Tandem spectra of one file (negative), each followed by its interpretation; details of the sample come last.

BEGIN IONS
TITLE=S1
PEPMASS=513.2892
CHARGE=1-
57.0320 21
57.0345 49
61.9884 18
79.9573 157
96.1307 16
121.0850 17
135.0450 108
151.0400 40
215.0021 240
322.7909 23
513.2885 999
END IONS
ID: Tentative formulas, best first: C27H45O7S- (70% of fragment height). Eluted at 13.1 min. Collision energy 30.

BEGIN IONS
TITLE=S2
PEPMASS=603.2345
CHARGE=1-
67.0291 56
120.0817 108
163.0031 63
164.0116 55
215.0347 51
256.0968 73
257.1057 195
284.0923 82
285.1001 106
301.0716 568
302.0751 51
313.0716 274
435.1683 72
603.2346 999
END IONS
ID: Tentative formulas, best first: C33H35N2O9- (93% of fragment height). Eluted at 11.9 min. Collision energy 30.

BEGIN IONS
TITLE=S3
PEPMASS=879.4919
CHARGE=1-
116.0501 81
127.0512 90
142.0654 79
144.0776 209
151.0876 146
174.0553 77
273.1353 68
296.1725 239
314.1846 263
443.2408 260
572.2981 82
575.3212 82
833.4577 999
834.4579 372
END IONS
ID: Unknown. Eluted at 11.9 min. Collision energy 30.

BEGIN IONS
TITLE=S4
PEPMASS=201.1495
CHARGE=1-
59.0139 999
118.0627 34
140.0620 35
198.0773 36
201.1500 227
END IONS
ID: Ion C11H21O3-, likely [M-H]- of C11H22O3; structure open. Eluted at 12.4 min. Collision energy 30.
Peak assignments: 59.0139 C2H3O2-; 201.1500 C11H21O3- (precursor)
Chance of each structure for C11H22O3 [M-H]-: 3S-hydroxy-undecanoic acid, CCCCCCCCC(O)CC(=O)O (0.26); other (0.74)

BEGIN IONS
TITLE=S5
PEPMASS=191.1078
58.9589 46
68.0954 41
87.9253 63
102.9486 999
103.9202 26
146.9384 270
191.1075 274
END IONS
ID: Ion formula probably C12H15O2-. Some main peaks are unassigned, so the spectrum may be mixed. The spectrum may be mixed. Eluted at 12.5 min. Collision energy 30.

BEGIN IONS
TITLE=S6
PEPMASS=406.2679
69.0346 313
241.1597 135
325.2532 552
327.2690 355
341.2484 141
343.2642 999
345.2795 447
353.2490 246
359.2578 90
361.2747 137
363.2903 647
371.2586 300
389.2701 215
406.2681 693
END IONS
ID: Ion C24H37O5-, likely [M-H]- of C24H38O5; structure open. Class: Steroids and steroid derivatives. What was isolated is the M+1 isotope of that ion. Eluted at 11.1 min. Collision energy 30.

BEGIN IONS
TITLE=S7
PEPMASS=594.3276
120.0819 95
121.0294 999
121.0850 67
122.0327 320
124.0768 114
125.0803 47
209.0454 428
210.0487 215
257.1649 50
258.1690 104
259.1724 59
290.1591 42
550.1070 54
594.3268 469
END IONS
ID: No confident match or formula. The spectrum may be mixed. Eluted at 12.4 min. Collision energy 30.

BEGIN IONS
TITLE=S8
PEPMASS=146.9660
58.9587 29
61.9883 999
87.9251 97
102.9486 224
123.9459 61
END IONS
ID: Reads as inorganic or metal-containing ion. This scan alone may not settle the call. Eluted at 11.8 min. Collision energy 30.

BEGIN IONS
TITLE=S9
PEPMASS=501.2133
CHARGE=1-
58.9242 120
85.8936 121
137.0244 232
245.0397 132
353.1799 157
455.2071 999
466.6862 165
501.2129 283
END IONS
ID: Ion formula probably C27H33O9-. Eluted at 11.7 min. Collision energy 30.
Peak assignments: 137.0244 C7H5O3-; 455.2071 C26H31O7-; 501.2129 C27H33O9- (precursor)

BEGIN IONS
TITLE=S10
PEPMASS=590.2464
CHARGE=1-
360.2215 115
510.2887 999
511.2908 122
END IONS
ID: Tentative formulas, best first: C27H44NO9S2- (77% of fragment height). Mass differences fit SO3 to 510.2887. Eluted at 12.0 min. Collision energy 30.

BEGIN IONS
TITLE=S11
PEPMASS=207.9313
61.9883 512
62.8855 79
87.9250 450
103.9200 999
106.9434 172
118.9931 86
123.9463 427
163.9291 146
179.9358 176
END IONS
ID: Reads as inorganic or metal-containing ion. Eluted at 10.8 min. Collision energy 30.

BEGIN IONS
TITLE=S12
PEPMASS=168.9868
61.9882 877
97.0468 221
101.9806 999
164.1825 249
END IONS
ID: Reads as inorganic or metal-containing ion. This scan alone may not settle the call. Eluted at 12.8 min. Collision energy 30.

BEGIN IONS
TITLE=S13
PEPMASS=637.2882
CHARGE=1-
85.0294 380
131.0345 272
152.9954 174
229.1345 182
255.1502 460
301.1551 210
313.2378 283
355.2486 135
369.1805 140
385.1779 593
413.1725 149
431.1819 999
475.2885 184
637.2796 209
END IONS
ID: No annotation. Eluted at 11.6 min. Collision energy 30.

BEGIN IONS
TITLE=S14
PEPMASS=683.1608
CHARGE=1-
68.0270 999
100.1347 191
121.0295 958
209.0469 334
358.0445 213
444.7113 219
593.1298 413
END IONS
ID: Ion formula probably C33H31O16-. This scan alone may not settle the call. Eluted at 12.4 min. Collision energy 30.
Peak assignments: 121.0295 C7H5O2-; 593.1298 C30H25O13-
Chance of each structure for C32H30O14 [M+HCOO]-: O=C(OCCO)c1ccc(C(=O)OCCOC(=O)c2ccc(C(=O)OCCOC(=O)c3ccc(C(=O)OCCO)cc3)cc2)cc1 (0.21); other (0.79)

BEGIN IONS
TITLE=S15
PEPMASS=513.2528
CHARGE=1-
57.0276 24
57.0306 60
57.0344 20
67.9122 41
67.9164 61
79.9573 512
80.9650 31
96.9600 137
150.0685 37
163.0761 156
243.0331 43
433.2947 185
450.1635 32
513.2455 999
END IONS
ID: Tentative formulas, best first: C26H41O8S- (65% of fragment height). Top candidate: [M-H]- of C26H42O8S. If C26H41O8S-: fragment formulas: 433.2947 C26H41O5-, 243.0331 C10H11O5S-, 163.0761 C10H11O2-, 96.9600 HO4S-, 80.9650 HO3S-. Mass differences fit SO3 to 433.2947. Eluted at 12.1 min. Collision energy 30.

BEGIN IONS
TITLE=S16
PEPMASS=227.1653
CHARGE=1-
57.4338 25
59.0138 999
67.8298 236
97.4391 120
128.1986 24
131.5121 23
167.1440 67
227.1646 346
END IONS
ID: Ion C13H23O3-, likely [M-H]- of C13H24O3; structure open. Eluted at 12.9 min. Collision energy 30.
Peak assignments: 59.0138 C2H3O2-; 167.1440 C11H19O-; 227.1646 C13H23O3- (precursor)

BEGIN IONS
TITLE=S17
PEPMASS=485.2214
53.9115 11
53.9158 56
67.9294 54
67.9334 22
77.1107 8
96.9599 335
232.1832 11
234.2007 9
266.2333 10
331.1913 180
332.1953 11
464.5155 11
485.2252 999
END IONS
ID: Tentative formulas, best first: C24H37O8S- (48% of fragment height). Eluted at 10.6 min. Collision energy 30.

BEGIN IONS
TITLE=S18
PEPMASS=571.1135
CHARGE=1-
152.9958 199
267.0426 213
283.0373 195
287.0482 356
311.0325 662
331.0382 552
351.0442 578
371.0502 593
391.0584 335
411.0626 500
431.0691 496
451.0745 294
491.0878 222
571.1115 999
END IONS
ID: No confident match or formula. Eluted at 12.7 min. Collision energy 30.

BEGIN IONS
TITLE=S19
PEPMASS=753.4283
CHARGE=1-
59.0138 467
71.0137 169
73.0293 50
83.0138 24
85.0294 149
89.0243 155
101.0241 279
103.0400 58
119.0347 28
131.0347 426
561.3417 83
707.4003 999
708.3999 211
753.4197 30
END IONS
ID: Not annotated. Eluted at 12.7 min. Collision energy 30.

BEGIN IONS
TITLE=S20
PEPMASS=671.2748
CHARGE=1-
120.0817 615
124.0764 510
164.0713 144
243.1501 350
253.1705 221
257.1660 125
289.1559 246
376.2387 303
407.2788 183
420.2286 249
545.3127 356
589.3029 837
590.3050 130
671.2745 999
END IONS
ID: Unknown. Eluted at 11.2 min. Collision energy 30.

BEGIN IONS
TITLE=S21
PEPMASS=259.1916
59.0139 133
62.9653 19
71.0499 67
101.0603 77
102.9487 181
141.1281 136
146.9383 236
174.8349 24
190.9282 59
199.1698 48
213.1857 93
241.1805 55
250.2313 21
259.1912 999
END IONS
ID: Ion formula C14H27O4-; adduct and structure open. Class: Fatty Acyls. Eluted at 12.1 min. Collision energy 30.
Peak assignments: 59.0139 C2H3O2-; 71.0499 C4H7O-; 101.0603 C5H9O2-; 141.1281 C9H17O-; 199.1698 C12H23O2-; 213.1857 C13H25O2-; 241.1805 C14H25O3-; 259.1912 C14H27O4- (precursor)

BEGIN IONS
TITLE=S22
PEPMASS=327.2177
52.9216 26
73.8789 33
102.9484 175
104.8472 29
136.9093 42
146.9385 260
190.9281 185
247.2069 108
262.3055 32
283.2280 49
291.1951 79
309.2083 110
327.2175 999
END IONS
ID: Ion C18H31O5-, likely [M-H]- of C18H32O5; structure open. Eluted at 12.1 min. Collision energy 30.

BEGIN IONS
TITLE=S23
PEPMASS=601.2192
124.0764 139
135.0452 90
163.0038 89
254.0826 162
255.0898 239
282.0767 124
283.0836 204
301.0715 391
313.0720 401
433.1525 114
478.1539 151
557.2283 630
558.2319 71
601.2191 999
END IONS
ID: Ion formula probably C33H33N2O9-. Eluted at 11.9 min. Collision energy 30.
Peak assignments: 124.0764 C7H10NO-; 135.0452 C8H7O2-; 254.0826 C15H12NO3-; 255.0898 C15H13NO3-•; 282.0767 C16H12NO4-; 301.0715 C16H13O6-; 313.0720 C17H13O6-; 433.1525 C25H23NO6-•; 478.1539 C29H22N2O5-•; 557.2283 C32H33N2O7-; 601.2191 C33H33N2O9- (precursor)

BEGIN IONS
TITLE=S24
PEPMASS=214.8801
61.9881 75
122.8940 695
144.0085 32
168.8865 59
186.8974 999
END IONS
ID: Reads as inorganic or metal-containing ion. Eluted at 12.2 min. Collision energy 30.

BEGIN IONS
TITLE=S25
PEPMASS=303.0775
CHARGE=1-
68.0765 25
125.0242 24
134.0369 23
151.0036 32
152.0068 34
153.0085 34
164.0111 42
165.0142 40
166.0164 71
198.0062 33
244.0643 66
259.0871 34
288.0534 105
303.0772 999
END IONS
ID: Mass differences fit CO2 to 259.0871. Eluted at 11.0 min. Collision energy 30.

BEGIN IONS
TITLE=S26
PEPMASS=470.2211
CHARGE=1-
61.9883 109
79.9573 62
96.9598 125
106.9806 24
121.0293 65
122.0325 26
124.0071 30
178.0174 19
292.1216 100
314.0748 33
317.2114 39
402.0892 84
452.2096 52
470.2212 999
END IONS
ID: Tentative formulas, best first: C23H36NO7S- (69% of fragment height). Mass differences fit H2O to 452.2096. Eluted at 11.3 min. Collision energy 30.

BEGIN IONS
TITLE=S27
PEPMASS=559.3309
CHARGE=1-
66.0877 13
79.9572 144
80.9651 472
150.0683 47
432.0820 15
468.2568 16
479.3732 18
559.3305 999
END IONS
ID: Tentative formulas, best first: C29H51O8S- (80% of fragment height). Eluted at 11.9 min. Collision energy 30.

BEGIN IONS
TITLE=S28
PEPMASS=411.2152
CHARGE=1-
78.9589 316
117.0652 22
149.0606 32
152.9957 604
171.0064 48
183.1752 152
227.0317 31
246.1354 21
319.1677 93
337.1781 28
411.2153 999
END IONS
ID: A weak lead: LPG O-12:1, C18H37O8P, [M-H]-. Eluted at 12.4 min. Collision energy 30.
Peak assignments: 78.9589 O3P-; 149.0606 C9H9O2-; 152.9957 C3H6O5P-; 171.0064 C3H8O6P-; 183.1752 C12H23O-; 227.0317 C6H12O7P-; 319.1677 C15H28O5P-; 337.1781 C15H30O6P-; 411.2153 C18H36O8P- (precursor)

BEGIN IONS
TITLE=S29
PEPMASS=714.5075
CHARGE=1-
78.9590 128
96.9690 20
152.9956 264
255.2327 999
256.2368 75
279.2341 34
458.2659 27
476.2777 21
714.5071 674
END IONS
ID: Ion C39H73NO8P-, likely [M-H]- of C39H74NO8P; structure open. Class: Glycerophospholipids. Eluted at 13.0 min. Collision energy 30.
Peak assignments: 78.9590 O3P-; 152.9956 C3H6O5P-; 255.2327 C16H31O2-; 714.5071 C39H73NO8P- (precursor)
Chance of each structure for C39H74NO8P [M-H]-: LNAPE 16:0/N-18:2, CCCCCC=CCC=CCCCCCCCC(=O)NCCOP(=O)(O)OCC(O)COC(=O)CCCCCCCCCCCCCCC (0.17); CCCC=CCC=CCCCCCCCC(=O)NCCOP(=O)(O)OCC(O)COC(=O)CCCCCCCCCCCCCCCCC (0.04); CCCCC=CCC=CCCCCCCCC(=O)NCCOP(=O)(O)OCC(O)COC(=O)CCCCCCCCCCCCCCCC (0.04); CCCCCCC=CCC=CCCCCCCCC(=O)NCCOP(=O)(O)OCC(O)COC(=O)CCCCCCCCCCCCCC (0.04); other (0.71)

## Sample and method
Mass spectrometer: Thermo Scientific Q Exactive Plus
MassIVE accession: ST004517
